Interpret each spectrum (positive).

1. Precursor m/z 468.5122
184.205 103
254.283 152 C17H36N+
272.295 362 C17H38NO+ loss of C14H28
273.296 111
296.325 110
298.314 165
338.380 786 C23H48N+ loss of C8H18O
339.379 178
340.389 287
341.395 137
356.389 999 C23H50NO+ loss of C8H16
357.387 194
466.533 606
468.517 300 precursor
Call: Ion formula probably C31H66NO+. It comes off at 10.7 min.

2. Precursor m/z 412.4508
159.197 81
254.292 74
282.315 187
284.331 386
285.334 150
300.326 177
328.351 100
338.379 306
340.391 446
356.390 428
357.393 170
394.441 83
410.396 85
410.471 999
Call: Composition C27H58NO+; not identified further. This scan alone may not settle the call. It comes off at 10.6 min.

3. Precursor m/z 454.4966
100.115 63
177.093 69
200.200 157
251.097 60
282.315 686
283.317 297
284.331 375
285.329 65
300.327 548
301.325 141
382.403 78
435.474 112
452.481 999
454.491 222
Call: Ion formula probably C30H64NO+. This scan alone may not settle the call. It comes off at 10.6 min.

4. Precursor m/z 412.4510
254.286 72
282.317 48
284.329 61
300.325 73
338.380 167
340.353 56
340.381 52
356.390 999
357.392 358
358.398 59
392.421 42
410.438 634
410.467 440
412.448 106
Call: Composition C27H58NO+; not identified further. This scan alone may not settle the call. It comes off at 10.7 min.

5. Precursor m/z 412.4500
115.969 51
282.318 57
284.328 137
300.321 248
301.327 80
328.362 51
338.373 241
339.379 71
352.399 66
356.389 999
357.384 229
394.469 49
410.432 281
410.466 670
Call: Ion formula probably C27H58NO+. This scan alone may not settle the call. Much of the strong signal is not assigned to this ion. It comes off at 10.8 min.

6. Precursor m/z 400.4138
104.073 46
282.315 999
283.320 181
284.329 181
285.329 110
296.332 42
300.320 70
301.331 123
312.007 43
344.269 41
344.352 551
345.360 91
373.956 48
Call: Neutral losses: C4H8 to 344.352. Formula candidates: C25H54NO2+, score 0.46. It comes off at 10.3 min.

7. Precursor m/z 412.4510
254.283 64
283.319 49
284.330 65
300.324 91
338.381 150
356.388 999 C23H50NO+ loss of C4H8
357.391 217
410.470 273
Call: Composition C27H58NO+; not identified further. This scan alone may not settle the call. It comes off at 10.8 min.

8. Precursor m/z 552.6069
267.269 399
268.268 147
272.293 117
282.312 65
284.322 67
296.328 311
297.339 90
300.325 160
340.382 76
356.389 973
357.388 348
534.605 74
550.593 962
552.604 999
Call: Formula candidates: C37H78NO+, score 0.58. The first would be C37H77NO as [M+H]+. If C37H78NO+: peaks explained: 356.389 C23H50NO+, 300.325 C19H42NO+, 267.269 C18H35O+. It comes off at 10.4 min.

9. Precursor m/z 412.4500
100.117 77
254.291 51
282.315 96 C19H40N+ loss of C8H18O
284.338 77
300.325 150
338.378 218 C23H48N+ loss of C4H10O
340.391 320
356.389 999 C23H50NO+ loss of C4H8
357.392 263
394.436 58
410.474 363
412.447 59 precursor
Call: Composition C27H58NO+; not identified further. This scan alone may not settle the call. It comes off at 10.6 min.

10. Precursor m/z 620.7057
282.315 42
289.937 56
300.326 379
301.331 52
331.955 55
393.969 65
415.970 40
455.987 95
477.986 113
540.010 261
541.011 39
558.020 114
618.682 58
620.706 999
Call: Reads as inorganic or metal-containing ion. This scan alone may not settle the call. It comes off at 10.4 min.

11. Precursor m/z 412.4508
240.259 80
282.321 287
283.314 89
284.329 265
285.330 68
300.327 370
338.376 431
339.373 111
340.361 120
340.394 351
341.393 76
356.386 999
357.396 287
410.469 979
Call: Ion formula probably C27H58NO+. This scan alone may not settle the call. It comes off at 10.6 min.

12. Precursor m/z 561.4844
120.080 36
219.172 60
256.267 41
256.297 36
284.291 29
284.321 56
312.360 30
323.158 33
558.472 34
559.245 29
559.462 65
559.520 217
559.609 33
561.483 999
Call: Small ions: 120.080 C8H10N+. Often a marker: 120.080 (phenylalanine immonium); isomers are possible. It comes off at 10.8 min.

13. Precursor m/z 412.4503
255.289 41
282.315 94 C19H40N+ loss of C8H18O
284.326 130
285.323 43
300.325 137 C19H42NO+ loss of C8H16
326.372 49
338.378 160 C23H48N+ loss of C4H10O
339.383 42
340.392 117
356.387 999 C23H50NO+ loss of C4H8
357.391 266
410.470 413
412.454 74 precursor
Call: Composition C27H58NO+; not identified further. This scan alone may not settle the call. It comes off at 10.6 min.

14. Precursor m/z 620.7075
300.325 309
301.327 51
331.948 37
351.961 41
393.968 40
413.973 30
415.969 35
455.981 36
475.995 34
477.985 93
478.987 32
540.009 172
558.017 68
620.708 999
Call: Reads as inorganic or metal-containing ion. This scan alone may not settle the call. It comes off at 10.4 min.

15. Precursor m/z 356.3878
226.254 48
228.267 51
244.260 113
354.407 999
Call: Ion formula probably C23H50NO+. May be an in-source fragment. Much of the strong signal is not assigned to this ion. It comes off at 10.7 min.

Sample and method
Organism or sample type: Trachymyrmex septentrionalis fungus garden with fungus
Instrument: maXis
This injection: strain: JKS1884; extract: dichloromethane-methanol 2:1; material: fungus garden; method: C18 reverse phase, ESI positive, maXis Q-TOF
Dataset: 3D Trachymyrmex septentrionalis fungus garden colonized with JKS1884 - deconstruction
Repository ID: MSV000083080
